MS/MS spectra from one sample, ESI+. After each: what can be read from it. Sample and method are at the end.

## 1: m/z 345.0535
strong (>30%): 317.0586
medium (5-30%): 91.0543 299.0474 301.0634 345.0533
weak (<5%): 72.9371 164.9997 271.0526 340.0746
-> Neutral losses: CO to 317.0586, CO2 to 301.0634. Low-mass fragments fit 91.0543 C7H7+. Eluted at 2.6 min.

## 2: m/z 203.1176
strong (>30%): 144.0809 [C10H10N+ (loss of C2H5NO)]
medium (5-30%): 138.0567 160.0519 169.0571
weak (<5%): 56.9650 130.0650 186.0911 203.1184 [precursor]
-> [M+H]+ of C12H14N2O; a weak lead is N-Acetyltryptamine, CC(=O)NCCc1c[nH]c2ccccc12 or something close to it. Likely class: Indoles and derivatives. (p = 0.58). Eluted at 2.6 min.
Candidates for C12H14N2O [M+H]+, with the chance of each: N-Acetyltryptamine, CC(=O)NCCc1c[nH]c2ccccc12 0.29 | none of these 0.71

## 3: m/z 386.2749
strong (>30%): 59.0494 [C3H7O+] 89.0597 [C4H9O2+] 103.0754 [C5H11O2+] 133.0857 [C6H13O3+] 317.0586
medium (5-30%): 87.0441 [C4H7O2+] 101.0598 [C5H9O2+] 103.0390 [C4H7O3+] 117.0545 [C5H9O3+] 147.1017 [C7H15O3+] 177.1122 [C8H17O4+] 191.1278 [C9H19O4+] 264.1017 318.0613 345.0525
weak (<5%): 117.0909 [C6H13O2+] 301.0580 369.2456
-> Likely formula C17H36O8 ([M+NH4]+, ion C17H40NO8+). Likely class: Organooxygen compounds. (p = 0.90). Eluted at 2.7 min.
Candidates for C17H36O8 [M+NH4]+, with the chance of each: CC(CO)OCC(C)OCC(C)OCCOCCOCCOCCO (in silico) 0.15 | CCCOCCOCCOCCOCCOCCOCCOCCO 0.04 | none of these 0.81

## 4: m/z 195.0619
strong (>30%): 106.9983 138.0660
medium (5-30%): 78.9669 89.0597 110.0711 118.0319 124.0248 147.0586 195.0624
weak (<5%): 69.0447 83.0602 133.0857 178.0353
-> Tentative composition C6H15N2OS2+. The call may need more than this one scan. Eluted at 2.7 min.

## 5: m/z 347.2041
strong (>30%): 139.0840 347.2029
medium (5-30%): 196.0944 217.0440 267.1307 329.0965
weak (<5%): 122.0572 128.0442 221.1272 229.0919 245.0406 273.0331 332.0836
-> Composition C15H32NaO7+; not identified further. Another ion of the same compound would help confirm this. Eluted at 2.7 min.

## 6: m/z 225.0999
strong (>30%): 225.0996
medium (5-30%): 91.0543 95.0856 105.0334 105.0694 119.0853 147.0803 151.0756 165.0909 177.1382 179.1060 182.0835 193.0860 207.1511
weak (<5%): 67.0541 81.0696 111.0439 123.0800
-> Low-mass fragments fit 151.0756 C9H11O2+, 119.0853 C9H11+, 105.0694 C8H9+, 95.0856 C7H11+, 91.0543 C7H7+, 81.0696 C6H9+, 67.0541 C5H7+. Eluted at 2.8 min.

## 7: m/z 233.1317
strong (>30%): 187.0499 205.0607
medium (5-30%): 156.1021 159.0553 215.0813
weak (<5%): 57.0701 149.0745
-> Tentative composition C10H21N2O2S+. The call may need more than this one scan. Eluted at 2.9 min.

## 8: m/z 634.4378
strong (>30%): 59.0494 [C3H7O+] 89.0597 [C4H9O2+] 133.0858 [C6H13O3+]
medium (5-30%): 73.0648 [C4H9O+] 87.0441 [C4H7O2+] 101.0598 [C5H9O2+] 103.0754 [C5H11O2+] 117.0546 [C5H9O3+] 147.1016 [C7H15O3+] 177.1123 [C8H17O4+] 191.1279 [C9H19O4+]
weak (<5%): 73.0284 [C3H5O2+] 85.0648 107.0702 117.0908 [C6H13O2+] 130.0861 131.0702 161.1169
-> Likely formula C29H60O13 ([M+NH4]+, ion C29H64NO13+). Likely class: Organooxygen compounds. (p = 0.88). Eluted at 3.0 min.
Candidates for C29H60O13 [M+NH4]+, with the chance of each: CCCCOCCOCCOCCOCCOCCOCCOCCOCCOCCOCCOCCOCCOC 0.14 | none of these 0.86

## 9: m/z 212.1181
strong (>30%): 144.0808 [C10H10N+ (loss of C3H4N2)] 185.0708
medium (5-30%): 69.0447 [C3H5N2+] 70.0651 [C4H8N+] 86.0964 87.0997 167.0603 [C11H7N2+ (loss of C2H7N)]
weak (<5%): 71.0684 89.0597 98.0602 158.0964 171.1127 184.1531 195.1223
-> Likely formula C13H13N3 ([M+H]+, ion C13H14N3+). (p = 0.83). Eluted at 3.1 min.
Candidates for C13H13N3 [M+H]+, with the chance of each: N#CCN1CCc2c([nH]c3ccccc23)C1 (in silico) 0.12 | N#CCN1CCc2[nH]c3ccccc3c2C1 (in silico) 0.06 | none of these 0.82

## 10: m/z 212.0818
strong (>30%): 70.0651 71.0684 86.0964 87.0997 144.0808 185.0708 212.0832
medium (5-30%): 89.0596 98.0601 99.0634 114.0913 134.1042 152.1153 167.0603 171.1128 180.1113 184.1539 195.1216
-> Likely formula C12H9N3O ([M+H]+, ion C12H10N3O+). Eluted at 3.1 min.

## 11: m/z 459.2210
strong (>30%): 144.0808 [C10H10N+] 298.1371 [C17H20N3S+] 459.2207 [precursor]
medium (5-30%): 155.0637 [C7H11N2S+] 173.0742 [C7H13N2OS+] 316.1479 [C17H22N3OS+]
weak (<5%): 61.0108 107.0602 117.0697 250.1336 [C16H16N3+]
-> Tentative composition C27H31N4OS+. (p = 0.71). Eluted at 3.2 min.

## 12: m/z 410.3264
strong (>30%): 357.2791 [C24H37O2+ (loss of 2 H2O + NH3)]
medium (5-30%): 81.0699 [C6H9+] 93.0699 [C7H9+] 95.0856 [C7H11+] 105.0699 [C8H9+] 107.0856 [C8H11+] 109.1010 [C8H13+] 119.0855 [C9H11+] 121.1014 [C9H13+] 133.1011 [C10H13+] 135.1166 [C10H15+] 147.1170 [C11H15+] 149.1329 [C11H17+] 161.1324 [C12H17+] 175.1483 [C13H19+] 215.1799 [C16H23+] 247.1696 339.2689 [C24H35O+ (loss of H9NO3)]
-> Likely Deoxycholic acid, CC(CCC(=O)O)C1CCC2C3CCC4CC(O)CCC4(C)C3CC(O)C12C or a close isomer (C24H40O4, [M+NH4]+). Likely class: Steroids and steroid derivatives. (p = 0.84). Eluted at 4.3 min.
Candidates for C24H40O4 [M+NH4]+, with the chance of each: Deoxycholic acid, CC(CCC(=O)O)C1CCC2C3CCC4CC(O)CCC4(C)C3CC(O)C12C 0.41 | Hyodeoxycholic acid, CC(CCC(=O)O)C1CCC2C3CC(O)C4CC(O)CCC4(C)C3CCC12C 0.08 | ChenoDeoxyCholic acid, CC(CCC(=O)O)C1CCC2C3C(O)CC4CC(O)CCC4(C)C3CCC12C 0.08 | CC(CCC(=O)O)C1CCC2C3CCC4CC(O)CCC4(C)C3C(O)CC12C 0.04 | 11beta,12beta-Dihydroxy-5beta-cholan-24-oic Acid, CC(CCC(=O)O)C1CCC2C3CCC4CCCCC4(C)C3C(O)C(O)C12C 0.04 | none of these 0.35

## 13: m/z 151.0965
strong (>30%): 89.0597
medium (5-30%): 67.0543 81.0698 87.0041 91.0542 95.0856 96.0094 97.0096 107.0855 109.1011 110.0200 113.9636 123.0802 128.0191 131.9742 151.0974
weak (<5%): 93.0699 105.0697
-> [M+H]+ of C6H14O4; best candidate, uncertain: Triethylene glycol, OCCOCCOCCO. Eluted at 5.7 min.

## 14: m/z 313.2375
strong (>30%): 263.2004 [C17H27O2+ (loss of CH6O2)]
medium (5-30%): 55.0545 [C4H7+] 67.0543 [C5H7+] 69.0699 [C5H9+] 81.0699 [C6H9+] 83.0854 [C6H11+] 93.0701 [C7H9+] 95.0856 [C7H11+] 107.0857 [C8H11+] 109.1012 [C8H13+] 121.1012 [C9H13+] 133.1012 [C10H13+] 147.1171 [C11H15+] 161.1324 [C12H17+] 217.1953 [C16H25+ (loss of C2H8O4)] 235.2058 [C16H27O+ (loss of C2H6O3)] 245.1903 [C17H25O+ (loss of CH8O3)] 281.2108 [C17H29O3+ (loss of CH4O)]
-> A weak lead: FA 17:2;O2 methyl ester, C18H32O4, [M+H]+. (p = 0.52). Eluted at 6.1 min.

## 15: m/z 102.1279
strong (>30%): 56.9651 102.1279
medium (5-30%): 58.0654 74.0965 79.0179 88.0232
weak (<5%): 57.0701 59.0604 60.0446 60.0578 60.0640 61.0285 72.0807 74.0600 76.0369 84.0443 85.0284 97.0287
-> Likely formula C6H15N ([M+H]+, ion C6H16N+). Eluted at 6.4 min.

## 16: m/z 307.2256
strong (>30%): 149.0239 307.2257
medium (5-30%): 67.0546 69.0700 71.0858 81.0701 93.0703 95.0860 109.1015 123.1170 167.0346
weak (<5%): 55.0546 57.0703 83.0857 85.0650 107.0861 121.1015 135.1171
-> Tentative composition C19H31O3+. A better scan would help confirm this. Eluted at 7.0 min.

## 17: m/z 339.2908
strong (>30%): 81.0701 [C6H9+] 95.0859 [C7H11+] 321.2803
medium (5-30%): 55.0547 [C4H7+] 57.0340 [C3H5O+] 57.0704 [C4H9+] 67.0546 [C5H7+] 69.0702 [C5H9+] 83.0858 [C6H11+] 85.0650 [C5H9O+] 93.0704 [C7H9+] 97.1016 [C7H13+] 107.0859 [C8H11+] 109.1016 [C8H13+] 121.1016 [C9H13+] 123.1173 [C9H15+] 135.1173 [C10H15+] 149.1332 [C11H17+]
-> Composition C21H39O3+; not identified further. Likely class: Fatty Acyls. (p = 1.00). Eluted at 7.2 min.

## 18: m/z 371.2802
strong (>30%): 67.0545 [C5H7+] 69.0701 [C5H9+] 81.0700 [C6H9+] 83.0856 [C6H11+] 93.0702 [C7H9+] 95.0857 [C7H11+] 107.0858 [C8H11+] 109.1014 [C8H13+] 121.1013 [C9H13+] 135.1171 [C10H15+] 289.2170 [C19H29O2+ (loss of C2H10O3)] 303.2326 [C20H31O2+ (loss of CH8O3)] 307.2276 [C19H31O3+ (loss of C2H8O2)] 321.2434 [C20H33O3+ (loss of CH6O2)] 321.2802
medium (5-30%): 97.0651 [C6H9O+] 111.0443 [C6H7O2+] 325.2386 [C19H33O4+ (loss of C2H6O)]
-> Likely formula C21H38O5 ([M+H]+, ion C21H39O5+). (p = 0.76). Eluted at 7.3 min.

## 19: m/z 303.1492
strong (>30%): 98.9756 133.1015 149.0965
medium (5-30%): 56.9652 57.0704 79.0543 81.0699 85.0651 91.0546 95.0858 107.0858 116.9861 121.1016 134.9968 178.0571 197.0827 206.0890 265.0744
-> Low-mass fragments fit 149.0965 C10H13O+, 133.1015 C10H13+, 121.1016 C9H13+, 107.0858 C8H11+, 95.0858 C7H11+, 91.0546 C7H7+, 85.0651 C5H9O+, 81.0699 C6H9+, 79.0543 C6H7+, 57.0704 C4H9+. Eluted at 7.3 min.

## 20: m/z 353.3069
strong (>30%): 69.0702 [C5H9+] 81.0702 [C6H9+] 95.0860 [C7H11+] 335.2961
medium (5-30%): 55.0548 [C4H7+] 57.0703 [C4H9+] 67.0546 [C5H7+] 83.0858 [C6H11+] 85.0652 [C5H9O+] 93.0704 [C7H9+] 97.1017 [C7H13+] 107.0860 [C8H11+] 109.1016 [C8H13+] 121.1015 [C9H13+] 123.1171 [C9H15+] 135.1173 [C10H15+] 163.1485 [C12H19+] 317.2849 [C22H37O+ (loss of 2 H2O)]
-> Composition C22H41O3+; not identified further. (p = 0.99). Eluted at 7.7 min.

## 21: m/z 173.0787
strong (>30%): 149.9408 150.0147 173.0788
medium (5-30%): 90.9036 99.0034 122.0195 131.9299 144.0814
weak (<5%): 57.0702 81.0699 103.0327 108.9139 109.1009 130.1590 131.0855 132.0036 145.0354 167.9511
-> Tentative composition C6H14NaO4+. The call may need more than this one scan. Some main peaks are unassigned, so the spectrum may be mixed. Eluted at 7.9 min.

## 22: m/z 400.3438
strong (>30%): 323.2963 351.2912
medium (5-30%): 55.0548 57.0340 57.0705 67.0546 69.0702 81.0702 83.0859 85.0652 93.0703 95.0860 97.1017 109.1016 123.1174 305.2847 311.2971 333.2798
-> Likely formula C23H42O4 ([M+NH4]+, ion C23H46NO4+). Eluted at 8.1 min.

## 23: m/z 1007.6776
strong (>30%): 86.0965 [C5H12N+]
medium (5-30%): 72.0809 [C4H10N+] 83.0604 [C4H7N2+] 84.0445 [C4H6NO+] 129.0659 [C5H9N2O2+] 199.1806 [C11H23N2O+] 201.1233 [C9H17N2O3+] 212.2011 [C13H26NO+] 227.1758 [C12H23N2O2+] 229.1186 [C10H17N2O4+] 323.2336 [C18H31N2O3+] 328.1874 341.2440 342.2029 441.2710 454.3278 567.4121 685.4514
-> [M+H]+ of C51H90N8O12; a weak lead is Lichenysin G13, CCC(C)CCCCCCC1CC(=O)NC(CCC(N)=O)C(=O)NC(CC(C)C)C(=O)NC(CC(C)C)C(=O)NC(C(C)C)C(=O)NC(CC(=O)O)C(=O)NC(CC(C)C)C(=O)NC(C(C)CC)C(=O)O1 or something close to it. Likely class: Peptidomimetics. (p = 0.51). Eluted at 8.3 min.

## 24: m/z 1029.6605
strong (>30%): 1029.6611 [precursor]
medium (5-30%): 430.3051 642.4582 713.4963 785.4814 803.4921 916.5771
weak (<5%): 124.0371 152.0322 320.2317 [C16H31N3NaO2+] 345.2157 363.2261 391.2692 481.2645 543.3891 594.3483 687.4797 957.6740
-> Likely formula C51H90N8O12 ([M+Na]+, ion C51H90N8NaO12+). Likely class: Peptidomimetics. Another ion of the same compound would help confirm this. (p = 0.72). Eluted at 8.3 min.

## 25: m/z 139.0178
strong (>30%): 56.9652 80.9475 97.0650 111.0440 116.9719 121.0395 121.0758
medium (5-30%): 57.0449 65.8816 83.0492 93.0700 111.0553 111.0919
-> Low-mass fragments fit 57.0449 C2H5N2+. Eluted at 8.7 min.

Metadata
Source given for the study: community of bacterial strains
Acquired on: Q Exactive Plus
Study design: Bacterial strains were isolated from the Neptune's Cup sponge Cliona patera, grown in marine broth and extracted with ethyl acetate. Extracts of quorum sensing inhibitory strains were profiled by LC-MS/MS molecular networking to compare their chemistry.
Extract: ethyl acetate
Method: Q Exactive Plus, C18, positive mode
Setting: sponge inner cup
Medium: marine broth
Material: bacterial culture ethyl acetate extract
Study: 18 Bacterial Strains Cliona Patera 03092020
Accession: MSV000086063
